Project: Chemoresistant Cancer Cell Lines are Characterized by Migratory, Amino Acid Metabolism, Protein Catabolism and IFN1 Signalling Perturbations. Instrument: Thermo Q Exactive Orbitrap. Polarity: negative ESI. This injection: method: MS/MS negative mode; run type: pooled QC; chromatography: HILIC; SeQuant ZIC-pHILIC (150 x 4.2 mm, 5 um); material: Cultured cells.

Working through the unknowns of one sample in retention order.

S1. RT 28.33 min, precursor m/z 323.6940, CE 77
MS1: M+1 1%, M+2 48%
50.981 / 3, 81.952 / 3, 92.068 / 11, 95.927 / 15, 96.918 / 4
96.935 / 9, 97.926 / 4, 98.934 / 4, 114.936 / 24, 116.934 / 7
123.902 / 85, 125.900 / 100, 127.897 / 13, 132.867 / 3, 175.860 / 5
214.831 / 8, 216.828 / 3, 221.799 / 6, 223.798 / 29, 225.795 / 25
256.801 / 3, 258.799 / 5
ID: Likely inorganic or metal-containing ion.

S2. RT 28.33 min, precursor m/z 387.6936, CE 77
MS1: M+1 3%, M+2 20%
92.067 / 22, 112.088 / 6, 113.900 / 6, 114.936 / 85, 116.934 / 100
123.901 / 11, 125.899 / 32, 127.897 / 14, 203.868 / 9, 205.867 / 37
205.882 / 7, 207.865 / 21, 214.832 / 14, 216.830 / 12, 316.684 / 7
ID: Likely inorganic or metal-containing ion.

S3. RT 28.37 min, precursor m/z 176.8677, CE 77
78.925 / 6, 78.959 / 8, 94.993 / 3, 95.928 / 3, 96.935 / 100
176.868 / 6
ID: Likely inorganic or metal-containing ion.

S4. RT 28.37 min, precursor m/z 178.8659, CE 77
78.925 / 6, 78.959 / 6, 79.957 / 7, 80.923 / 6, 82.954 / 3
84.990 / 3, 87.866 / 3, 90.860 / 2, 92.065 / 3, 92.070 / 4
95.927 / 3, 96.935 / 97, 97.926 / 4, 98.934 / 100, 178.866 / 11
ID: Likely inorganic or metal-containing ion.

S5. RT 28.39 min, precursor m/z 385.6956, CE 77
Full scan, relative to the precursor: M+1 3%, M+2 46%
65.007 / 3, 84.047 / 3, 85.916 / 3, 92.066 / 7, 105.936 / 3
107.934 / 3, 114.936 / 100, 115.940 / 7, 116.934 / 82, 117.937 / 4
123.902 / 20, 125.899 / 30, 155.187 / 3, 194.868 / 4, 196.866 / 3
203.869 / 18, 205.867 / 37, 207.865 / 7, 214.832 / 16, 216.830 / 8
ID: Likely inorganic or metal-containing ion.

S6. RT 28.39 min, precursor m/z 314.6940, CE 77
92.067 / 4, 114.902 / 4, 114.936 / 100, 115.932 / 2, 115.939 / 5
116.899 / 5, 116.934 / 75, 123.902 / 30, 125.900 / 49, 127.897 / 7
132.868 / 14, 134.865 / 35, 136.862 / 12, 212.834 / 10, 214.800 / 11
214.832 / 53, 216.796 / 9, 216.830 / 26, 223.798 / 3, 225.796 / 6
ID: Likely inorganic or metal-containing ion. The spectrum may be mixed.

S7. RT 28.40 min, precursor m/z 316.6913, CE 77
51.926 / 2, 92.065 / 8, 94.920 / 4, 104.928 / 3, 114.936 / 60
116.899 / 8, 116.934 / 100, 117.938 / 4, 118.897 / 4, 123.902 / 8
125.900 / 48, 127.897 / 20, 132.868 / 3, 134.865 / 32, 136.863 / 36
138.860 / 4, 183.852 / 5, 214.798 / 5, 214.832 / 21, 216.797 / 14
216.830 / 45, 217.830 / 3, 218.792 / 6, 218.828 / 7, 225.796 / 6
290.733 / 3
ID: Likely inorganic or metal-containing ion. The spectrum may be mixed.

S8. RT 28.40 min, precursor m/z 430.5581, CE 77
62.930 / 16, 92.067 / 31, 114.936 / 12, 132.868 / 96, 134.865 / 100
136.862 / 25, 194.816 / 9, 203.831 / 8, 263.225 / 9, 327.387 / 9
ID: Likely inorganic or metal-containing ion.

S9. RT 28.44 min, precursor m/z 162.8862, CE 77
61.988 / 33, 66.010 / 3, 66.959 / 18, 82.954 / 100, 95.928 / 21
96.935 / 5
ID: Likely inorganic or metal-containing ion.

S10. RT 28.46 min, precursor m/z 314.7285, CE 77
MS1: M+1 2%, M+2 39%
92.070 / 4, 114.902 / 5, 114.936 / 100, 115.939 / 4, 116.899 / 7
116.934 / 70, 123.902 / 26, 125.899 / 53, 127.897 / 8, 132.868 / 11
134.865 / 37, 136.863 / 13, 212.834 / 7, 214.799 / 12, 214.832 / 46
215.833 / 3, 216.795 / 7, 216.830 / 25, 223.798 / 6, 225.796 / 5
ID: Likely inorganic or metal-containing ion.

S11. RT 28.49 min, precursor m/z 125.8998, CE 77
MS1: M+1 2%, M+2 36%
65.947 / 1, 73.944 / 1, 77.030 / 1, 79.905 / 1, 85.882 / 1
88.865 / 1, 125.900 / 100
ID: Likely inorganic or metal-containing ion.

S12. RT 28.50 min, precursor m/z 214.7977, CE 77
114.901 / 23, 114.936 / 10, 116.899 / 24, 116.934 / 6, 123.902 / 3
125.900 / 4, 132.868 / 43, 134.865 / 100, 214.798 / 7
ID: Likely inorganic or metal-containing ion.

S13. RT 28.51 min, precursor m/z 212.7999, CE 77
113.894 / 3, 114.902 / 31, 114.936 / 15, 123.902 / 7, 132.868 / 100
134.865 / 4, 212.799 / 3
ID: Likely inorganic or metal-containing ion.

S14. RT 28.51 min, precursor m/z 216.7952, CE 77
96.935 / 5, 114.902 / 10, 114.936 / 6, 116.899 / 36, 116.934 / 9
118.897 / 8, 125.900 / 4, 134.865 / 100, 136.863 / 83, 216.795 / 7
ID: Likely inorganic or metal-containing ion.

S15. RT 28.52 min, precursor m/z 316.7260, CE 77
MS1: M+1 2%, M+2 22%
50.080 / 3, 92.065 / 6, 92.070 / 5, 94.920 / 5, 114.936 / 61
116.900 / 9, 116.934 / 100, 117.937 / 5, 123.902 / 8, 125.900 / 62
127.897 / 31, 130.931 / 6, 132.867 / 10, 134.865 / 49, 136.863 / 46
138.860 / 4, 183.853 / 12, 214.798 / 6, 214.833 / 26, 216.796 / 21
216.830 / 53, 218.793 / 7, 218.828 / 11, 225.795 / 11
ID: Likely inorganic or metal-containing ion.

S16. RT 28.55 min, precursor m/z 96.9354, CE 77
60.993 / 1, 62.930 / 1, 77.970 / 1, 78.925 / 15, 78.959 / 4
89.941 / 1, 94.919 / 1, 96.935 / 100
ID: Likely inorganic or metal-containing ion.

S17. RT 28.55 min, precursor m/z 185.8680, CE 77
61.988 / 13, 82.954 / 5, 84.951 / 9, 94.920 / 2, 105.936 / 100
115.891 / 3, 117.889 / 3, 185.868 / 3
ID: Likely inorganic or metal-containing ion.

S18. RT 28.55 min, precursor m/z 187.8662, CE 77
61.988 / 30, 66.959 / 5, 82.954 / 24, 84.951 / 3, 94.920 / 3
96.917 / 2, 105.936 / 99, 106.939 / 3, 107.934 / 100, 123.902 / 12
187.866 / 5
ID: Likely inorganic or metal-containing ion.

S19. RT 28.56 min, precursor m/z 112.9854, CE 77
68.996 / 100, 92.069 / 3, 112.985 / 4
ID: [M-H]- of C2HF3O2; best candidate, uncertain: Trifluoroacetic acid, O=C(O)C(F)(F)F.
Peaks:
  68.996 = CF3-
  112.985 = C2F3O2- (precursor)
Candidates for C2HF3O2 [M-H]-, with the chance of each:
  Trifluoroacetic acid, O=C(O)C(F)(F)F: 0.69
  2,2-difluoro-2-hydroxyacetyl fluoride, O=C(F)C(O)(F)F: 0.05
  none of these: 0.26
